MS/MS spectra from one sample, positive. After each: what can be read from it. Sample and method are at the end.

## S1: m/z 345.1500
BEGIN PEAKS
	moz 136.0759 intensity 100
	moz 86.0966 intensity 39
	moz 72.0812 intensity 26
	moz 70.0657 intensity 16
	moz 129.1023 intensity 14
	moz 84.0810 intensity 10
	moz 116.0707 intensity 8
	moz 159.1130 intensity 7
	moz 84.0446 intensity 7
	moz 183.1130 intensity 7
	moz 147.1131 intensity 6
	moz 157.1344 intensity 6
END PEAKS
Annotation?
Small ions: 159.1130 C7H15N2O2+, 157.1344 C8H17N2O+, 147.1131 C6H15N2O2+, 136.0759 C8H10NO+, 129.1023 C6H13N2O+, 116.0707 C5H10NO2+, 86.0966 C5H12N+, 84.0810 C5H10N+, 84.0446 C4H6NO+, 72.0812 C4H10N+, 70.0657 C4H8N+. Commonly read as 136.0759 (tyrosine immonium), 86.0966 (leucine or isoleucine immonium), 70.0657 (proline immonium), though other structures fit. It comes off at 0.8 min.

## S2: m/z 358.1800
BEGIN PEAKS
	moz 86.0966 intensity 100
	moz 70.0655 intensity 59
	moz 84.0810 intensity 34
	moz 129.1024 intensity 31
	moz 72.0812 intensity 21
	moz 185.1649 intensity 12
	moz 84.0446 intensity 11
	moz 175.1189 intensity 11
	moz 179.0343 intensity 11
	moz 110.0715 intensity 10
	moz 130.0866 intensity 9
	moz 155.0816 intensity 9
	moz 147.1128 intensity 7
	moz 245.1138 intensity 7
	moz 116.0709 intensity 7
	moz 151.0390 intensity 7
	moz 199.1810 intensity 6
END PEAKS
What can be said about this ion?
Small ions: 155.0816 C7H11N2O2+, 147.1128 C6H15N2O2+, 130.0866 C6H12NO2+, 129.1024 C6H13N2O+, 116.0709 C5H10NO2+, 110.0715 C5H8N3+, 86.0966 C5H12N+, 84.0810 C5H10N+, 84.0446 C4H6NO+, 72.0812 C4H10N+, 70.0655 C4H8N+. Commonly read as 86.0966 (leucine or isoleucine immonium), 84.0810 (lysine or pipecolate immonium), 70.0655 (proline immonium), though other structures fit. Ranked ion formulas (unconfirmed): C16H28N3O4S+ 0.42. It comes off at 0.9 min.

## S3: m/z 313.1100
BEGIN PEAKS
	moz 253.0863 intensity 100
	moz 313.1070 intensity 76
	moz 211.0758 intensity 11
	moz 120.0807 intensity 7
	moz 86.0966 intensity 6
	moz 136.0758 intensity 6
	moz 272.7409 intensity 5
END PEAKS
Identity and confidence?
Small ions: 120.0807 C8H10N+, 86.0966 C5H12N+. It comes off at 3.9 min.

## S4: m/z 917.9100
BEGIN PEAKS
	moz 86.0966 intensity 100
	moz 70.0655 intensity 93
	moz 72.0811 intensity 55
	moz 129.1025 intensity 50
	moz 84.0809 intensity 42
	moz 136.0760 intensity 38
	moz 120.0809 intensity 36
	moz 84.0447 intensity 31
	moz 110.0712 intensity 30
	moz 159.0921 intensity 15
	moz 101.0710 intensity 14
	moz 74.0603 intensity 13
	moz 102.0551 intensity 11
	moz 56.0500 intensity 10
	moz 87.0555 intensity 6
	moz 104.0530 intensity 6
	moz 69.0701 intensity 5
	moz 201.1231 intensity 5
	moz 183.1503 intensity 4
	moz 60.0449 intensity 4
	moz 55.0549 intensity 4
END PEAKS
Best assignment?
Small ions: 159.0921 C10H11N2+, 136.0760 C8H10NO+, 129.1025 C6H13N2O+, 120.0809 C8H10N+, 110.0712 C5H8N3+, 102.0551 C4H8NO2+, 101.0710 C4H9N2O+, 87.0555 C3H7N2O+, 86.0966 C5H12N+, 84.0809 C5H10N+, 84.0447 C4H6NO+, 74.0603 C3H8NO+, 72.0811 C4H10N+, 70.0655 C4H8N+, 56.0500 C3H6N+. Commonly read as 136.0760 (tyrosine immonium), 120.0809 (phenylalanine immonium), 110.0712 (histidine immonium), though other structures fit. It comes off at 4.2 min.

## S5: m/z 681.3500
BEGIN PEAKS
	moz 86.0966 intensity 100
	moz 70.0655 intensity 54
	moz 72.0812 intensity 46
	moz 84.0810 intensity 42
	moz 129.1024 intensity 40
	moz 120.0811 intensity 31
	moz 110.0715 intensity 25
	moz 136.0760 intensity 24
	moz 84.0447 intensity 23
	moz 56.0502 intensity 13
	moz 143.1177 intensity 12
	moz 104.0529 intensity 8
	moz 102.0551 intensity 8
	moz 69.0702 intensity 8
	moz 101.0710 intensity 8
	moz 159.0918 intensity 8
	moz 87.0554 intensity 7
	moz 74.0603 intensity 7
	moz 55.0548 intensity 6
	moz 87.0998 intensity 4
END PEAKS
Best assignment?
Small ions: 159.0918 C10H11N2+, 136.0760 C8H10NO+, 129.1024 C6H13N2O+, 120.0811 C8H10N+, 110.0715 C5H8N3+, 102.0551 C4H8NO2+, 101.0710 C4H9N2O+, 87.0554 C3H7N2O+, 86.0966 C5H12N+, 84.0810 C5H10N+, 84.0447 C4H6NO+, 74.0603 C3H8NO+, 72.0812 C4H10N+, 70.0655 C4H8N+, 69.0702 C5H9+, 56.0502 C3H6N+, 55.0548 C4H7+. Commonly read as 136.0760 (tyrosine immonium), 120.0811 (phenylalanine immonium), 110.0715 (histidine immonium), though other structures fit. It comes off at 4.3 min.

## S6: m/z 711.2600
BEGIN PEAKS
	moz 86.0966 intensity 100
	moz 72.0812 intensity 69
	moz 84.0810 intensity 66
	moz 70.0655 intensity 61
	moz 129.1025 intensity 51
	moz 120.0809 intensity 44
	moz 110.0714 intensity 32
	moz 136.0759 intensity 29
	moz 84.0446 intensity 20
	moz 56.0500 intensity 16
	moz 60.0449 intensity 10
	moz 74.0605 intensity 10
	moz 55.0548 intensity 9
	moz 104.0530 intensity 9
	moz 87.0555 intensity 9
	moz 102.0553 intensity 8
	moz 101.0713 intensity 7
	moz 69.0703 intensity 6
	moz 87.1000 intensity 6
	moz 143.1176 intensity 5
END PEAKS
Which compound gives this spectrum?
Small ions: 136.0759 C8H10NO+, 129.1025 C6H13N2O+, 120.0809 C8H10N+, 110.0714 C5H8N3+, 102.0553 C4H8NO2+, 101.0713 C4H9N2O+, 87.0555 C3H7N2O+, 86.0966 C5H12N+, 84.0810 C5H10N+, 84.0446 C4H6NO+, 74.0605 C3H8NO+, 72.0812 C4H10N+, 70.0655 C4H8N+, 69.0703 C5H9+, 60.0449 C2H6NO+, 56.0500 C3H6N+, 55.0548 C4H7+. Commonly read as 136.0759 (tyrosine immonium), 120.0809 (phenylalanine immonium), 110.0714 (histidine immonium), though other structures fit. Ranked ion formulas (unconfirmed): C32H43N2O16+ 0.15. It comes off at 4.5 min.

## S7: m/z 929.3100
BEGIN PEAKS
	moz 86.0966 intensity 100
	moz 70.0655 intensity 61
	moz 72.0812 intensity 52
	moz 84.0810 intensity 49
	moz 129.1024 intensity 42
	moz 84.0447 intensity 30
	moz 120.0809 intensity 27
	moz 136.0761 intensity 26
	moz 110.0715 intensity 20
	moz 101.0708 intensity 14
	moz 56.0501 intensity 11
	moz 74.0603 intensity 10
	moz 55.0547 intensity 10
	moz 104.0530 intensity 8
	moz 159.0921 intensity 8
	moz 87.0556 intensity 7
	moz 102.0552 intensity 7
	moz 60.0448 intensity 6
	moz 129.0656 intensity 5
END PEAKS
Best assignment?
Small ions: 159.0921 C10H11N2+, 136.0761 C8H10NO+, 129.1024 C6H13N2O+, 129.0656 C5H9N2O2+, 120.0809 C8H10N+, 110.0715 C5H8N3+, 102.0552 C4H8NO2+, 101.0708 C4H9N2O+, 87.0556 C3H7N2O+, 86.0966 C5H12N+, 84.0810 C5H10N+, 84.0447 C4H6NO+, 74.0603 C3H8NO+, 72.0812 C4H10N+, 70.0655 C4H8N+, 60.0448 C2H6NO+, 56.0501 C3H6N+, 55.0547 C4H7+. Commonly read as 136.0761 (tyrosine immonium), 120.0809 (phenylalanine immonium), 110.0715 (histidine immonium), though other structures fit. It comes off at 4.6 min.

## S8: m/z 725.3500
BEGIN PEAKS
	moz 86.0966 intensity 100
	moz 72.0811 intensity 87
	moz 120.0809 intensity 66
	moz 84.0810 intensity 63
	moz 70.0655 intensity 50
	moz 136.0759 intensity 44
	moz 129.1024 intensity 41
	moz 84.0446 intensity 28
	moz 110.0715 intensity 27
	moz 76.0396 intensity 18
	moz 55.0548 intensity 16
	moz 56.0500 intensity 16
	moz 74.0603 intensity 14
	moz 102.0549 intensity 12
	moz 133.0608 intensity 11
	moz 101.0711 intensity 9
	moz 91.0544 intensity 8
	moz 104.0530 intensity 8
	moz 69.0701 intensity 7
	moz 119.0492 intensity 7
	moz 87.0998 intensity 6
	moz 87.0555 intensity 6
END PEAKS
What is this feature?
Small ions: 136.0759 C8H10NO+, 129.1024 C6H13N2O+, 120.0809 C8H10N+, 110.0715 C5H8N3+, 102.0549 C4H8NO2+, 101.0711 C4H9N2O+, 91.0544 C7H7+, 87.0555 C3H7N2O+, 86.0966 C5H12N+, 84.0810 C5H10N+, 84.0446 C4H6NO+, 76.0396 C2H6NO2+, 74.0603 C3H8NO+, 72.0811 C4H10N+, 70.0655 C4H8N+, 69.0701 C5H9+, 56.0500 C3H6N+, 55.0548 C4H7+. Commonly read as 136.0759 (tyrosine immonium), 120.0809 (phenylalanine immonium), 110.0715 (histidine immonium), though other structures fit. Ranked ion formulas (unconfirmed): C35H53N2O14+ 0.16. It comes off at 4.6 min.

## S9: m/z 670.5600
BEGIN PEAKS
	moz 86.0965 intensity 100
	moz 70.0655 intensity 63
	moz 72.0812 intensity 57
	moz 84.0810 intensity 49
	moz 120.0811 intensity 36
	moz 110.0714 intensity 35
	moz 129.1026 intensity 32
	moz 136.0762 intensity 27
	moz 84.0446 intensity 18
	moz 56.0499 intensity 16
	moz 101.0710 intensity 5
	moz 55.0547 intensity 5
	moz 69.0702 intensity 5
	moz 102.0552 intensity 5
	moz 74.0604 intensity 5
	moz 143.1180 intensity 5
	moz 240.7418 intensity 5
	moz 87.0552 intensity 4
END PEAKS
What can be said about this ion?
Small ions: 136.0762 C8H10NO+, 129.1026 C6H13N2O+, 120.0811 C8H10N+, 110.0714 C5H8N3+, 102.0552 C4H8NO2+, 101.0710 C4H9N2O+, 86.0965 C5H12N+, 84.0810 C5H10N+, 84.0446 C4H6NO+, 72.0812 C4H10N+, 70.0655 C4H8N+, 69.0702 C5H9+, 56.0499 C3H6N+, 55.0547 C4H7+. Commonly read as 136.0762 (tyrosine immonium), 120.0811 (phenylalanine immonium), 110.0714 (histidine immonium), though other structures fit. It comes off at 4.9 min.

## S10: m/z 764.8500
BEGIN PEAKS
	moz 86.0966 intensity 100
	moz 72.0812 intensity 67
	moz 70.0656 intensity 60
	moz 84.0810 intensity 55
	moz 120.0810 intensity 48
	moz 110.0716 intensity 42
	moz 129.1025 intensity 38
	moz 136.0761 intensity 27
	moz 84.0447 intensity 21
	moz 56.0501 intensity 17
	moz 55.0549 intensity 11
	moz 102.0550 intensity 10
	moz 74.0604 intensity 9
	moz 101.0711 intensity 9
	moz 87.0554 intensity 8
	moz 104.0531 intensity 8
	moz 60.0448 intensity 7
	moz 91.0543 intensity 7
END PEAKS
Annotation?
Small ions: 136.0761 C8H10NO+, 129.1025 C6H13N2O+, 120.0810 C8H10N+, 110.0716 C5H8N3+, 102.0550 C4H8NO2+, 101.0711 C4H9N2O+, 91.0543 C7H7+, 87.0554 C3H7N2O+, 86.0966 C5H12N+, 84.0810 C5H10N+, 84.0447 C4H6NO+, 74.0604 C3H8NO+, 72.0812 C4H10N+, 70.0656 C4H8N+, 60.0448 C2H6NO+, 56.0501 C3H6N+, 55.0549 C4H7+. Commonly read as 136.0761 (tyrosine immonium), 120.0810 (phenylalanine immonium), 110.0716 (histidine immonium), though other structures fit. It comes off at 4.9 min.

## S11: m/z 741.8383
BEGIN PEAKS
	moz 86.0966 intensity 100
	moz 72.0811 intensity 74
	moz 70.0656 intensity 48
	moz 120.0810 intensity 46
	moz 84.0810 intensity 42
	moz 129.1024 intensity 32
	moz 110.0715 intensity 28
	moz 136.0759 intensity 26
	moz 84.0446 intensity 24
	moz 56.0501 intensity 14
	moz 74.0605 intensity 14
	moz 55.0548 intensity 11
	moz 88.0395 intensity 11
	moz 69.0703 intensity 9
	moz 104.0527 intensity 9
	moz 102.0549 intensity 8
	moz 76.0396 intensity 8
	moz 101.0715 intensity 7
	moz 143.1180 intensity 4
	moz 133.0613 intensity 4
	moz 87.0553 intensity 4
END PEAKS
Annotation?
Small ions: 136.0759 C8H10NO+, 129.1024 C6H13N2O+, 120.0810 C8H10N+, 110.0715 C5H8N3+, 102.0549 C4H8NO2+, 101.0715 C4H9N2O+, 88.0395 C3H6NO2+, 86.0966 C5H12N+, 84.0810 C5H10N+, 84.0446 C4H6NO+, 76.0396 C2H6NO2+, 74.0605 C3H8NO+, 72.0811 C4H10N+, 70.0656 C4H8N+, 69.0703 C5H9+, 56.0501 C3H6N+, 55.0548 C4H7+. Commonly read as 136.0759 (tyrosine immonium), 120.0810 (phenylalanine immonium), 110.0715 (histidine immonium), though other structures fit. It comes off at 5.0 min.

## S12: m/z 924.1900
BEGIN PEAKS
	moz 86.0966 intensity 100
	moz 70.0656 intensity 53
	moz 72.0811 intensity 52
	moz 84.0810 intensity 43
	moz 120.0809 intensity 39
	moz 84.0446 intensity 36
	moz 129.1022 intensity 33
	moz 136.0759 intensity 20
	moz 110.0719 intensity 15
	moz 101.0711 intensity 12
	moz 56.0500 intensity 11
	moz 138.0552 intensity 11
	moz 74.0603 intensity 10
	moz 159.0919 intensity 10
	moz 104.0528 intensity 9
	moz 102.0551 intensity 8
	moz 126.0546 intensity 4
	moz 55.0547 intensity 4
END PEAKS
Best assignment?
Small ions: 159.0919 C10H11N2+, 138.0552 C7H8NO2+, 136.0759 C8H10NO+, 129.1022 C6H13N2O+, 120.0809 C8H10N+, 102.0551 C4H8NO2+, 101.0711 C4H9N2O+, 86.0966 C5H12N+, 84.0810 C5H10N+, 84.0446 C4H6NO+, 74.0603 C3H8NO+, 72.0811 C4H10N+, 70.0656 C4H8N+, 56.0500 C3H6N+. Commonly read as 136.0759 (tyrosine immonium), 120.0809 (phenylalanine immonium), 86.0966 (leucine or isoleucine immonium), though other structures fit. It comes off at 5.1 min.

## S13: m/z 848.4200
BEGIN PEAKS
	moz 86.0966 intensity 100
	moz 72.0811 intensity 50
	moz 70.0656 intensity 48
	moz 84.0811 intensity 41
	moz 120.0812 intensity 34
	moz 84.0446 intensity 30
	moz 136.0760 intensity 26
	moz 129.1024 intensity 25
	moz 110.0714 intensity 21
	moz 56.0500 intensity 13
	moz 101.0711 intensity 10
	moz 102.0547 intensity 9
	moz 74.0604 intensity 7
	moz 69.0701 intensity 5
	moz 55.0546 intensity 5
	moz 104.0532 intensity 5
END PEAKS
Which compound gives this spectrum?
Small ions: 136.0760 C8H10NO+, 129.1024 C6H13N2O+, 120.0812 C8H10N+, 110.0714 C5H8N3+, 102.0547 C4H8NO2+, 101.0711 C4H9N2O+, 86.0966 C5H12N+, 84.0811 C5H10N+, 84.0446 C4H6NO+, 74.0604 C3H8NO+, 72.0811 C4H10N+, 70.0656 C4H8N+, 69.0701 C5H9+, 56.0500 C3H6N+, 55.0546 C4H7+. Commonly read as 136.0760 (tyrosine immonium), 120.0812 (phenylalanine immonium), 110.0714 (histidine immonium), though other structures fit. It comes off at 5.3 min.

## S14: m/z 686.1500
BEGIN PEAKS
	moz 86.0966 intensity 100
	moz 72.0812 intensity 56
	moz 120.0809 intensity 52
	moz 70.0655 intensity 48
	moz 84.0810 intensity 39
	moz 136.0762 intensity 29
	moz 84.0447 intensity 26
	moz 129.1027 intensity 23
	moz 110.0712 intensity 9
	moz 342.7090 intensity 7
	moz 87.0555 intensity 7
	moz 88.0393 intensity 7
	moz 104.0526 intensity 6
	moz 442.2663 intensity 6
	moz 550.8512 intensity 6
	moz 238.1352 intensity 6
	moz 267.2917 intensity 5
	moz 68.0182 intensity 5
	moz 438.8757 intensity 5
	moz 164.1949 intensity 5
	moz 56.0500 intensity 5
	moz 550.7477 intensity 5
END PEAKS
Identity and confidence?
Small ions: 136.0762 C8H10NO+, 129.1027 C6H13N2O+, 120.0809 C8H10N+, 110.0712 C5H8N3+, 88.0393 C3H6NO2+, 87.0555 C3H7N2O+, 86.0966 C5H12N+, 84.0810 C5H10N+, 84.0447 C4H6NO+, 72.0812 C4H10N+, 70.0655 C4H8N+. Commonly read as 136.0762 (tyrosine immonium), 120.0809 (phenylalanine immonium), 86.0966 (leucine or isoleucine immonium), though other structures fit. It comes off at 5.4 min.

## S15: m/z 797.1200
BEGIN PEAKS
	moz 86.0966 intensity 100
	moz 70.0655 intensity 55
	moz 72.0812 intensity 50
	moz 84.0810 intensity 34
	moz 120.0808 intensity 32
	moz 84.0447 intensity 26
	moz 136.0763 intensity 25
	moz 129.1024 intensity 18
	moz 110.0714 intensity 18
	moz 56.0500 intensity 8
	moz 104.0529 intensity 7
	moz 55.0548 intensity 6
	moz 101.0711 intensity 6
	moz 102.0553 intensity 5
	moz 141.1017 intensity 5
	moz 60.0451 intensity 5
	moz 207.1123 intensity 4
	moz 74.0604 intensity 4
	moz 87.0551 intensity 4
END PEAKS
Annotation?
Small ions: 136.0763 C8H10NO+, 129.1024 C6H13N2O+, 120.0808 C8H10N+, 110.0714 C5H8N3+, 102.0553 C4H8NO2+, 101.0711 C4H9N2O+, 86.0966 C5H12N+, 84.0810 C5H10N+, 84.0447 C4H6NO+, 72.0812 C4H10N+, 70.0655 C4H8N+, 56.0500 C3H6N+, 55.0548 C4H7+. Commonly read as 136.0763 (tyrosine immonium), 120.0808 (phenylalanine immonium), 110.0714 (histidine immonium), though other structures fit. It comes off at 5.4 min.

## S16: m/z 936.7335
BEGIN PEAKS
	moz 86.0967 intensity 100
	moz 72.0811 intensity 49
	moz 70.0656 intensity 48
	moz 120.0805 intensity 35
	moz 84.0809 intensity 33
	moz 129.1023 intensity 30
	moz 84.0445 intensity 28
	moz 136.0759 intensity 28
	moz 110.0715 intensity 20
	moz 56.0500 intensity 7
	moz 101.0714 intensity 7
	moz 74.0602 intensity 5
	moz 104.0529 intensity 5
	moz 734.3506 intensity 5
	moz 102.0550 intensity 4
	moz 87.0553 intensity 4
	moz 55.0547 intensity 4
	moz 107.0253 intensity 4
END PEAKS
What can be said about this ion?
Small ions: 136.0759 C8H10NO+, 129.1023 C6H13N2O+, 120.0805 C8H10N+, 110.0715 C5H8N3+, 101.0714 C4H9N2O+, 86.0967 C5H12N+, 84.0809 C5H10N+, 84.0445 C4H6NO+, 74.0602 C3H8NO+, 72.0811 C4H10N+, 70.0656 C4H8N+, 56.0500 C3H6N+. Commonly read as 136.0759 (tyrosine immonium), 120.0805 (phenylalanine immonium), 110.0715 (histidine immonium), though other structures fit. It comes off at 5.5 min.

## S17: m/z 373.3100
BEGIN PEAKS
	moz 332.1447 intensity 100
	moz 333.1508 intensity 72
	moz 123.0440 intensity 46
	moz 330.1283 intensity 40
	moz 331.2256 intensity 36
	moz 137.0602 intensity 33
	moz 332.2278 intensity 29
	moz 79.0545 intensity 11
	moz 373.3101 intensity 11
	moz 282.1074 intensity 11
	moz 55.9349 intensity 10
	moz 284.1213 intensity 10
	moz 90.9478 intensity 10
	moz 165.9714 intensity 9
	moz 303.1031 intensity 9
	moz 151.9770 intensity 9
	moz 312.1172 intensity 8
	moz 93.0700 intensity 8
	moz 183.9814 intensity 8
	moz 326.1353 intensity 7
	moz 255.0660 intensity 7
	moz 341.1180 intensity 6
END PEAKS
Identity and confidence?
Composition C25H41O2+; not identified further. This ion alone may not settle the call. Much of the strong signal is not assigned to this ion. It comes off at 7.4 min.

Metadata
Source: Mus musculus
Mass spectrometer: Q Exactive
Study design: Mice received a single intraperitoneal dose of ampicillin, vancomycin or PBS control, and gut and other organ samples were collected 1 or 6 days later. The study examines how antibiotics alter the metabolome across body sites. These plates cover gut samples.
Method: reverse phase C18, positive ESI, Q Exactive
Extract: methanol-water (1:1)
Study: ABX 3D Mouse Plates 1-16
